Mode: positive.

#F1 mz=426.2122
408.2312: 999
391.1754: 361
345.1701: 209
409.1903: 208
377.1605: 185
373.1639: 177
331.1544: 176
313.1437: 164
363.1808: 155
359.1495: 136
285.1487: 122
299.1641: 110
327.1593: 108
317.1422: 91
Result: Formula: undetermined. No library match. Eluted at 403 s.

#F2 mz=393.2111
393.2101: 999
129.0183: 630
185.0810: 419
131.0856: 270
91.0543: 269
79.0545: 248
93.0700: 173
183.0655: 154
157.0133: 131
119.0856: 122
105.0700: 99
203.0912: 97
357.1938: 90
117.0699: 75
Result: Fragments with one fitting formula: 157.0133 C6H5O5+, 131.0856 C10H11+, 129.0183 C5H5O4+, 119.0856 C9H11+, 117.0699 C9H9+, 105.0700 C8H9+, 93.0700 C7H9+, 91.0543 C7H7+, 79.0545 C6H7+. Often a marker: 91.0543 (benzyl or tropylium); isomers are possible. Formula: undetermined. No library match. Eluted at 405 s.

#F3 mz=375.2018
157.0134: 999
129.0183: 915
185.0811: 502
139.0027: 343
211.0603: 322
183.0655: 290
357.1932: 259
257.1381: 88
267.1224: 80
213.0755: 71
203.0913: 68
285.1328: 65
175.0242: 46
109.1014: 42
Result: Fragments with one fitting formula: 157.0134 C6H5O5+, 129.0183 C5H5O4+. Formula: undetermined. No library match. Eluted at 408 s.

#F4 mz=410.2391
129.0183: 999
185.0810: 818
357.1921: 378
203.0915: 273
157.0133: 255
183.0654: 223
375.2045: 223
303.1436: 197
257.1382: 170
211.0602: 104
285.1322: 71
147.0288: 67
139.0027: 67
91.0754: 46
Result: Fragments with one fitting formula: 157.0133 C6H5O5+, 147.0288 C5H7O5+, 129.0183 C5H5O4+. Formula: undetermined. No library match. Eluted at 408 s.

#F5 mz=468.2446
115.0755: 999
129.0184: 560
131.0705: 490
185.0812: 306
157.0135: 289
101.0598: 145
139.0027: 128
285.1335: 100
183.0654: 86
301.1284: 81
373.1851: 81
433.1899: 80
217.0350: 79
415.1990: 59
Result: Fragments with one fitting formula: 157.0135 C6H5O5+, 131.0705 C6H11O3+, 129.0184 C5H5O4+, 115.0755 C6H11O2+, 101.0598 C5H9O2+. Formula: undetermined. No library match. Eluted at 409 s.

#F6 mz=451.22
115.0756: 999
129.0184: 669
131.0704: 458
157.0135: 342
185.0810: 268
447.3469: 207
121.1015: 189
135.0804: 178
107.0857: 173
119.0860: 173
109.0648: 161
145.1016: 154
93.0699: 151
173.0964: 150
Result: Fragments with one fitting formula: 157.0135 C6H5O5+, 145.1016 C11H13+, 135.0804 C9H11O+, 131.0704 C6H11O3+, 129.0184 C5H5O4+, 121.1015 C9H13+, 119.0860 C9H11+, 115.0756 C6H11O2+, 109.0648 C7H9O+, 107.0857 C8H11+, 93.0699 C7H9+. Formula: undetermined. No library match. Eluted at 411 s.

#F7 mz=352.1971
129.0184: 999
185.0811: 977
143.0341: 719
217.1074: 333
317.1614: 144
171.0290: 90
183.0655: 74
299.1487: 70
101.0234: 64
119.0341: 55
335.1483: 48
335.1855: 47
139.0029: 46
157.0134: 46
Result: Fragments with one fitting formula: 143.0341 C6H7O4+, 129.0184 C5H5O4+, 119.0341 C4H7O4+, 101.0234 C4H5O3+. Formula: undetermined. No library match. Eluted at 413 s.

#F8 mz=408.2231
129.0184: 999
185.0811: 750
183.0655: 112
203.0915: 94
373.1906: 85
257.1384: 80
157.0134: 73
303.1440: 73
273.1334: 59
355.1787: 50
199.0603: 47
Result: Fragments with one fitting formula: 157.0134 C6H5O5+, 129.0184 C5H5O4+. Formula: undetermined. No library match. Eluted at 417 s.

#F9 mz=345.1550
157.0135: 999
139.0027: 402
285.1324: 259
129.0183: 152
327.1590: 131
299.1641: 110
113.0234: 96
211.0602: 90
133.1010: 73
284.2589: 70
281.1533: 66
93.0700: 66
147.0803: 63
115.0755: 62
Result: Fragments with one fitting formula: 157.0135 C6H5O5+, 133.1010 C10H13+, 129.0183 C5H5O4+, 115.0755 C6H11O2+, 113.0234 C5H5O3+, 93.0700 C7H9+. Formula: undetermined. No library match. Eluted at 419 s.

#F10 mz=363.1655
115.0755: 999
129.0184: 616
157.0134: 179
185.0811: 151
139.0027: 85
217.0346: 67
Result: Fragments with one fitting formula: 157.0134 C6H5O5+, 129.0184 C5H5O4+, 115.0755 C6H11O2+. Formula: undetermined. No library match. Eluted at 419 s.

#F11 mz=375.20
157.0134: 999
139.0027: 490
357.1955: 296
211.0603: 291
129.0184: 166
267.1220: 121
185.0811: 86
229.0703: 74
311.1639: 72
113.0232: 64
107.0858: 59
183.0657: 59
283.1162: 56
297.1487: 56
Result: Fragments with one fitting formula: 157.0134 C6H5O5+, 129.0184 C5H5O4+, 113.0232 C5H5O3+, 107.0858 C8H11+. Formula: undetermined. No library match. Eluted at 420 s.

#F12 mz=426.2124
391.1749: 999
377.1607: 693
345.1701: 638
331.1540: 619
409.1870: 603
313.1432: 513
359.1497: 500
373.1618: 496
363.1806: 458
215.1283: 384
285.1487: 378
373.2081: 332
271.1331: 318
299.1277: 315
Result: Formula: undetermined. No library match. Eluted at 420 s.

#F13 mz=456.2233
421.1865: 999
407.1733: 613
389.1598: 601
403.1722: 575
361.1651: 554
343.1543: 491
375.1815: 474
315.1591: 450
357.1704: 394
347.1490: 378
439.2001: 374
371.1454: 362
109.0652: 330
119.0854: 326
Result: Fragments with one fitting formula: 119.0854 C9H11+, 109.0652 C7H9O+. Formula: undetermined. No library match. Eluted at 421 s.

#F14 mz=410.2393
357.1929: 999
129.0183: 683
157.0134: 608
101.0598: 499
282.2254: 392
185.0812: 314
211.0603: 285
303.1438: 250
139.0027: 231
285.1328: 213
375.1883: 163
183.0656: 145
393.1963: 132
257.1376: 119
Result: Fragments with one fitting formula: 157.0134 C6H5O5+, 129.0183 C5H5O4+, 101.0598 C5H9O2+. Formula: undetermined. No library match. Eluted at 423 s.

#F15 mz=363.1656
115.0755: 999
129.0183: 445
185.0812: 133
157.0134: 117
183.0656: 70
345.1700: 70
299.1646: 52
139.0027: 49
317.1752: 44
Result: Fragments with one fitting formula: 157.0134 C6H5O5+, 129.0183 C5H5O4+, 115.0755 C6H11O2+. Formula: undetermined. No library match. Eluted at 425 s.

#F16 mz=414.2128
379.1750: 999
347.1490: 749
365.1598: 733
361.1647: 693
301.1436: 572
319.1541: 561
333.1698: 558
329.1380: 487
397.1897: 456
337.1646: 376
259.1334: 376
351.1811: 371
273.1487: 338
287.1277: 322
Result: Formula: undetermined. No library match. Eluted at 426 s.

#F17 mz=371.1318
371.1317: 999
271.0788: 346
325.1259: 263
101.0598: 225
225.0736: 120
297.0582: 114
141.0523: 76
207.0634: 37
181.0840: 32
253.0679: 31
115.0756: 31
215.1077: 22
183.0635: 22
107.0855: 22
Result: Fragments with one fitting formula: 115.0756 C6H11O2+, 107.0855 C8H11+, 101.0598 C5H9O2+. Formula: undetermined. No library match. Eluted at 427 s.

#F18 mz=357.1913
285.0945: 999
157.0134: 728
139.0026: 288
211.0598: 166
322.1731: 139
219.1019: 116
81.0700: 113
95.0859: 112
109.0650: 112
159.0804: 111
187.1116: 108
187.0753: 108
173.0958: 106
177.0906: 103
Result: Fragments with one fitting formula: 157.0134 C6H5O5+, 109.0650 C7H9O+, 95.0859 C7H11+, 81.0700 C6H9+. Formula: undetermined. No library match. Eluted at 428 s.

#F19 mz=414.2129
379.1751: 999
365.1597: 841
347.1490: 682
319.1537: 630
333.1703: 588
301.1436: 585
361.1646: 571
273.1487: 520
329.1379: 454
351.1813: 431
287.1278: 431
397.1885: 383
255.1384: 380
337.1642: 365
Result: Formula: undetermined. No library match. Eluted at 433 s.

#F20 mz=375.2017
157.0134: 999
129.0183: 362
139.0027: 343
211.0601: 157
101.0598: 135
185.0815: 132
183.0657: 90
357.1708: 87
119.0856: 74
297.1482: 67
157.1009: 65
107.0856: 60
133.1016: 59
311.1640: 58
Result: Fragments with one fitting formula: 157.1009 C12H13+, 157.0134 C6H5O5+, 133.1016 C10H13+, 129.0183 C5H5O4+, 119.0856 C9H11+, 107.0856 C8H11+, 101.0598 C5H9O2+. Formula: undetermined. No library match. Eluted at 433 s.

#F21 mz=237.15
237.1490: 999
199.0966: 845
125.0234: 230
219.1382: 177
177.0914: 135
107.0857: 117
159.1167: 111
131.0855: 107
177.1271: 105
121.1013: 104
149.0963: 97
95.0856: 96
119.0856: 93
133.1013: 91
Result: Fragments with one fitting formula: 159.1167 C12H15+, 149.0963 C10H13O+, 133.1013 C10H13+, 131.0855 C10H11+, 125.0234 C6H5O3+, 121.1013 C9H13+, 119.0856 C9H11+, 107.0857 C8H11+, 95.0856 C7H11+. Formula: undetermined. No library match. Eluted at 449 s.

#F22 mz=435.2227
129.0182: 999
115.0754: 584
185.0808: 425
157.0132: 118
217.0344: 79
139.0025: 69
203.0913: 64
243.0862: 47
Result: Fragments with one fitting formula: 157.0132 C6H5O5+, 115.0754 C6H11O2+. Formula: undetermined. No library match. Eluted at 453 s.

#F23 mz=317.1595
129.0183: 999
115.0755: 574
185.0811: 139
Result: Fragments with one fitting formula: 129.0183 C5H5O4+, 115.0755 C6H11O2+. Formula: undetermined. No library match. Eluted at 454 s.

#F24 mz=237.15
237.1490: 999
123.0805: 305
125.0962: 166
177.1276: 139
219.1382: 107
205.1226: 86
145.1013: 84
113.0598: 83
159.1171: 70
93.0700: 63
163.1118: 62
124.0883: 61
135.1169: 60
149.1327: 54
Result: Fragments with one fitting formula: 163.1118 C11H15O+, 159.1171 C12H15+, 149.1327 C11H17+, 145.1013 C11H13+, 135.1169 C10H15+, 125.0962 C8H13O+, 123.0805 C8H11O+, 113.0598 C6H9O2+, 93.0700 C7H9+. Formula: undetermined. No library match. Eluted at 455 s.

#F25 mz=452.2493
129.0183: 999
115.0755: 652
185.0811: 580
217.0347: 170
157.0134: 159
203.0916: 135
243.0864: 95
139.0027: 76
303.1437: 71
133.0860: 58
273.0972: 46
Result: Fragments with one fitting formula: 157.0134 C6H5O5+, 133.0860 C6H13O3+, 129.0183 C5H5O4+, 115.0755 C6H11O2+. Formula: undetermined. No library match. Eluted at 456 s.

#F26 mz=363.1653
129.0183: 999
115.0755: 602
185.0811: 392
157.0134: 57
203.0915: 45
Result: Fragments with one fitting formula: 157.0134 C6H5O5+, 129.0183 C5H5O4+, 115.0755 C6H11O2+. Formula: undetermined. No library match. Eluted at 456 s.

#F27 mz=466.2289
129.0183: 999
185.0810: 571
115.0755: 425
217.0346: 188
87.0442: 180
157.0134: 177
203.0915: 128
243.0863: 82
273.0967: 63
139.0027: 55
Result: Fragments with one fitting formula: 157.0134 C6H5O5+, 129.0183 C5H5O4+, 115.0755 C6H11O2+, 87.0442 C4H7O2+. Formula: undetermined. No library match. Eluted at 458 s.

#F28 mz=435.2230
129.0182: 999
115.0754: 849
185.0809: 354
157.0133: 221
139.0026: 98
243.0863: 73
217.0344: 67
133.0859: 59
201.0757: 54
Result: Fragments with one fitting formula: 157.0133 C6H5O5+, 133.0859 C6H13O3+, 115.0754 C6H11O2+. Formula: undetermined. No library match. Eluted at 459 s.

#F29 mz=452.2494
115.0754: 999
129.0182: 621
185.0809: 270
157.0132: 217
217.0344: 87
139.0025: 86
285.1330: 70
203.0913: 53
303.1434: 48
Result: Fragments with one fitting formula: 157.0132 C6H5O5+, 115.0754 C6H11O2+. Formula: undetermined. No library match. Eluted at 461 s.

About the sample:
Source given for the study: environmental samples
MS platform: Q Exactive
Run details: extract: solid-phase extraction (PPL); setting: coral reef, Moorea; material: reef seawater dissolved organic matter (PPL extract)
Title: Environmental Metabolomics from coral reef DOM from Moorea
